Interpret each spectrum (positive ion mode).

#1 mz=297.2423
(56.9654, 0.05)
(67.0546, 0.07) C5H7+
(69.0704, 0.05) C5H9+
(71.0859, 1.00) C5H11+
(79.0545, 0.05) C6H7+
(81.0700, 0.35) C6H9+
(91.0541, 0.04) C7H7+
(93.0700, 0.07) C7H9+
(95.0856, 0.32) C7H11+
(97.1014, 0.07) C7H13+
(99.0805, 0.79) C6H11O+
(105.0700, 0.05) C8H9+
(107.0854, 0.06) C8H11+
(109.1010, 0.06) C8H13+
(116.9724, 0.08)
(121.1012, 0.14) C9H13+
(131.0851, 0.05) C10H11+
(135.1169, 0.06) C10H15+
(147.1169, 0.58) C11H15+
(153.1276, 0.07) C10H17O+
(161.1327, 0.04) C12H17+
(163.1120, 0.12) C11H15O+
(163.1482, 0.08) C12H19+
(165.1273, 0.12) C11H17O+
(167.1432, 0.06) C11H19O+
(181.1598, 0.05) C12H21O+
(243.2110, 0.20) C18H27+
(261.2216, 0.20) C18H29O+
(279.2315, 0.53) C18H31O2+
(297.2431, 0.07) C18H33O3+ precursor
Result: Tentatively the lipid FA 18:2;O (C18H32O3, [M+H]+). Observed at 6.6 min.

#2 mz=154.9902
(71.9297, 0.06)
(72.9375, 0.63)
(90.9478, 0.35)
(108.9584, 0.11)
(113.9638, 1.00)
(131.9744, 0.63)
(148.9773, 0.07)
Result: Likely inorganic or metal-containing ion. Observed at 6.3 min.

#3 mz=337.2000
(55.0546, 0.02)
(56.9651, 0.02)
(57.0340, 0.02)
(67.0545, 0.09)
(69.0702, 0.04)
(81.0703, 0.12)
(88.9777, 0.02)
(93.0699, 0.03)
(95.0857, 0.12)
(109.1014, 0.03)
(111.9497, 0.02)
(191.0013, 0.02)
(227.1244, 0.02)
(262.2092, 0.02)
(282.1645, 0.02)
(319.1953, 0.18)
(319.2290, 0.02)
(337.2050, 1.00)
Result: Small ions: 109.1014 C8H13+, 95.0857 C7H11+, 93.0699 C7H9+, 81.0703 C6H9+, 69.0702 C5H9+, 67.0545 C5H7+, 57.0340 C3H5O+, 55.0546 C4H7+. Observed at 6.3 min.

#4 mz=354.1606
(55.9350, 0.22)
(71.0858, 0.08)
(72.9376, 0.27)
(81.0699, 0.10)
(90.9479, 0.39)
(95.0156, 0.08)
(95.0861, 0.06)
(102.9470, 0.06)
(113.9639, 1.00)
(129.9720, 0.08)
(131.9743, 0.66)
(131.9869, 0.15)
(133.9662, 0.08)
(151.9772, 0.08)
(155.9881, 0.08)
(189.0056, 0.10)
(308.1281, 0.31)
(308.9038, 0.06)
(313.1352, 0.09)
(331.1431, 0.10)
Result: Probably not a sample metabolite as such: iron adduct ion, FeC16H30N2O3+. Observed at 6.6 min.

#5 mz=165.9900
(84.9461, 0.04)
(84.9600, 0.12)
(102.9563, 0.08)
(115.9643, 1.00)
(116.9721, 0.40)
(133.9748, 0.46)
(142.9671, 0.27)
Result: Likely inorganic or metal-containing ion. Observed at 6.5 min.

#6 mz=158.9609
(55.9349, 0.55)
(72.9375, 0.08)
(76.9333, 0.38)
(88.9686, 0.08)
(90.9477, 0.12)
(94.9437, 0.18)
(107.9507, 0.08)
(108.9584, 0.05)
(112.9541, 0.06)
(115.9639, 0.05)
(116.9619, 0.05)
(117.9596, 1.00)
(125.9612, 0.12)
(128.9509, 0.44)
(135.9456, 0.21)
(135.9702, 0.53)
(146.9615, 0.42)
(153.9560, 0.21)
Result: Likely inorganic or metal-containing ion. This scan alone may not settle the call. Observed at 6.4 min.

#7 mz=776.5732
(72.0810, 0.10)
(84.0810, 0.06)
(86.0966, 0.15)
(87.0443, 0.10) C4H7O2+
(89.0598, 1.00) C4H9O2+
(129.1022, 0.05)
(133.0860, 0.65) C6H13O3+
(177.1120, 0.17) C8H17O4+
Result: Tentative composition C38H82NO14+. Likely class: Organooxygen compounds. Observed at 6.8 min.
Candidates for C38H78O14 [M+NH4]+, with the chance of each: CCCCCCCCCCCCOCCOCCOCCOCCOCCOCCOCCOCCOCCOCCOCCOCCOCCO 42%; other 58%

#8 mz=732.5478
(86.0965, 0.07)
(87.0442, 0.10) C4H7O2+
(89.0598, 1.00) C4H9O2+
(133.0860, 0.59) C6H13O3+
(177.1126, 0.17) C8H17O4+
Result: [M+NH4]+ of C36H74O13; a weak lead is CCCCCCCCCCCCOCCOCCOCCOCCOCCOCCOCCOCCOCCOCCOCCOCCO or something close to it. Likely class: Organooxygen compounds. Observed at 6.8 min.
Candidates for C36H74O13 [M+NH4]+, with the chance of each: CCCCCCCCCCCCOCCOCCOCCOCCOCCOCCOCCOCCOCCOCCOCCOCCO 52%; other 48%

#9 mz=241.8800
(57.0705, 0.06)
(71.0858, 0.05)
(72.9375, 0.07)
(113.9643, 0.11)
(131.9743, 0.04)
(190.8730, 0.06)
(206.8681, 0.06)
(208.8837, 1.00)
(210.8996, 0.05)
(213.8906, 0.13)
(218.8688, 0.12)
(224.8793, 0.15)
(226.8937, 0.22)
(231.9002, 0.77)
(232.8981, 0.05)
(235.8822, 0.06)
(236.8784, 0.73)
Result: Likely inorganic or metal-containing ion. Observed at 6.6 min.

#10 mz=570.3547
(51.0316, 0.04)
(86.0968, 0.19) C5H12N+
(101.9109, 0.05)
(104.1071, 1.00) C5H14NO+
(109.0438, 0.05)
(125.1074, 0.05)
(146.9821, 0.20) C2H5NaO4P+
(511.2782, 0.42) C25H45NaO7P+
Result: Tentatively the lipid LPC 20:2 (C28H54NO7P, [M+Na]+). Observed at 6.5 min.

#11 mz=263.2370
(55.0546, 0.08) C4H7+
(57.0704, 0.08) C4H9+
(67.0547, 0.28) C5H7+
(69.0702, 0.12) C5H9+
(71.0859, 0.07) C5H11+
(79.0544, 0.11) C6H7+
(81.0702, 0.56) C6H9+
(83.0860, 0.14) C6H11+
(91.0543, 0.09) C7H7+
(93.0700, 0.18) C7H9+
(95.0857, 0.60) C7H11+
(97.0647, 0.03) C6H9O+
(97.1016, 0.07) C7H13+
(105.0698, 0.08) C8H9+
(107.0856, 0.19) C8H11+
(109.1013, 0.39) C8H13+
(119.0854, 0.13) C9H11+
(121.1013, 0.23) C9H13+
(123.1167, 0.19) C9H15+
(133.1015, 0.15) C10H13+
(135.1171, 0.16) C10H15+
(137.0967, 0.04) C9H13O+
(137.1327, 0.11) C10H17+
(147.1172, 0.13) C11H15+
(149.1328, 0.17) C11H17+
(151.1484, 0.04) C11H19+
(161.1330, 0.12) C12H17+
(163.1483, 0.13) C12H19+
(175.1485, 0.12) C13H19+
(189.1642, 0.08) C14H21+
(217.0755, 0.03)
(219.2121, 0.03)
(241.1113, 0.04)
(245.2266, 0.41) C18H29+
(246.2297, 0.03)
(263.2372, 1.00) C18H31O+ precursor
Result: Composition C18H31O+; not identified further. Likely class: Fatty Acyls. Observed at 6.3 min.

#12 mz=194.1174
(58.0656, 0.21) C3H8N+
(111.9685, 0.06)
(130.9664, 0.06)
(135.0441, 0.67) C8H7O2+
(148.9772, 0.14)
(194.1177, 1.00) C11H16NO2+ precursor
Result: Composition C11H16NO2+; not identified further. This scan alone may not settle the call. Observed at 6.4 min.
Candidates for C11H16NO2 [M]+, with the chance of each: (4-carboxyphenyl)methyl-trimethylazanium, C[N+](C)(C)Cc1ccc(C(=O)O)cc1 34%; other 66%

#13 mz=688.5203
(87.0441, 0.11) C4H7O2+
(89.0598, 1.00) C4H9O2+
(107.0703, 0.04) C4H11O3+
(133.0860, 0.68) C6H13O3+
(177.1120, 0.20) C8H17O4+
(503.3046, 0.06)
Result: C34H74NO12+; most likely C34H70O12 as [M+NH4]+. No structure assigned. Likely class: Organooxygen compounds. Observed at 6.8 min.
Candidates for C34H70O12 [M+NH4]+, with the chance of each: CCCCCCCCCCCCOCCOCCOCCOCCOCCOCCOCCOCCOCCOCCOCCO 36%; CCCCCCCCCCC(C)OCCOCCOCCOCCOCCOCCOCCOCCOCCOCCOCCO (in silico) 4%; other 60%

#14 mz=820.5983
(56.0499, 0.06)
(70.0655, 0.28)
(72.0812, 0.24)
(84.0446, 0.07)
(84.0809, 0.14)
(86.0966, 0.45)
(87.0442, 0.08) C4H7O2+
(89.0599, 1.00) C4H9O2+
(91.9001, 0.05)
(104.1070, 0.10)
(110.0713, 0.09)
(120.0806, 0.11)
(129.1021, 0.22)
(133.0859, 0.59) C6H13O3+
(136.0760, 0.11)
(177.1111, 0.11)
(209.0505, 0.05)
(228.0854, 0.05)
(230.0909, 0.07)
(298.3427, 0.07)
(510.4442, 0.06)
(727.2549, 0.07)
(768.2697, 0.08)
Result: Tentative composition C40H86NO15+. Observed at 6.8 min.

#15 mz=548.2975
(57.0704, 0.07) C4H9+
(71.0860, 0.06) C5H11+
(86.0966, 0.20) C5H12N+
(89.0598, 0.19) C4H9O2+
(104.1071, 1.00) C5H14NO+
(105.1105, 0.20)
(120.9662, 0.11)
(133.0862, 0.10) C6H13O3+
(146.9817, 0.22) C2H5NaO4P+
(184.0733, 0.10)
(195.0032, 0.07) C3H9NaO6P+
(207.9979, 0.16) C3H8NNaO6P+
(341.3057, 0.24) C21H41O3+
(342.3084, 0.09)
(443.2538, 0.04) C21H41NaO6P+
(461.2639, 0.30) C21H43NaO7P+
(488.2836, 0.42)
(489.2849, 0.12)
(548.2939, 0.11) C24H48NNaO9P+ precursor
Result: Tentatively the lipid LPS 18:0 (C24H48NO9P, [M+Na]+). Observed at 6.8 min.

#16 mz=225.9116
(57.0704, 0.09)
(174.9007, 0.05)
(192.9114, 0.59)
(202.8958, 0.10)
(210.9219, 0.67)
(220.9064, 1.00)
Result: Likely inorganic or metal-containing ion. Observed at 6.4 min.

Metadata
Sample origin: Mus musculus
Acquired on: Q Exactive
Preparation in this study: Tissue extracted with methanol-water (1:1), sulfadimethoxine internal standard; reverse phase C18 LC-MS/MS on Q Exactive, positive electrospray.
Extract: methanol-water (1:1)
Method: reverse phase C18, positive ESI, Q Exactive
Material: ileum
Project: ABX 3D Mouse Plates 1-16
Accession: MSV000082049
